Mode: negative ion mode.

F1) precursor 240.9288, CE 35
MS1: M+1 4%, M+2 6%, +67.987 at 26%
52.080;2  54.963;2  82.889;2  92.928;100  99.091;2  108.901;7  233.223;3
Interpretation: Reads as inorganic or metal-containing ion. Eluted at 0.7 min.

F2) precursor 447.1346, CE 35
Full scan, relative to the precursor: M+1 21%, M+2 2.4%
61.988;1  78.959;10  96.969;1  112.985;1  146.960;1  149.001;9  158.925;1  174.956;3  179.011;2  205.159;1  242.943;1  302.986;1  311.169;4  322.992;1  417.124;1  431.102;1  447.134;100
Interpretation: Tentative formulas, best first: C19H29O8P2- (62% of fragment height). Top candidate: [M-H]- of C19H30O8P2. If C19H29O8P2-: fragment formulas: 431.102 C18H25O8P2-, 417.124 C18H27O7P2-, 205.159 C14H21O-, 179.011 C5H8O5P-, 174.956 CH5O6P2-, 149.001 C4H6O4P-, 96.969 H2O4P-, 78.959 O3P-. Eluted at 9.6 min.

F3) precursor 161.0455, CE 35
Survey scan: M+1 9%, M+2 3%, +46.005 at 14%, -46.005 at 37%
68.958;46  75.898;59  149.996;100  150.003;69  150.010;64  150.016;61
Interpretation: Ion formula probably C6H9O5-. Another ion of the same compound would help confirm this. Some main peaks are unassigned, so the spectrum may be mixed. Eluted at 1.3 min.

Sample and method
Organism: Vibrio cholerae
Mass spectrometer: Thermo Fusion Orbitrap
This injection: method: rp neg; material: bacterial cells; strain: N16961 background; sample source: Bacterial origin; factor: mutanat
Data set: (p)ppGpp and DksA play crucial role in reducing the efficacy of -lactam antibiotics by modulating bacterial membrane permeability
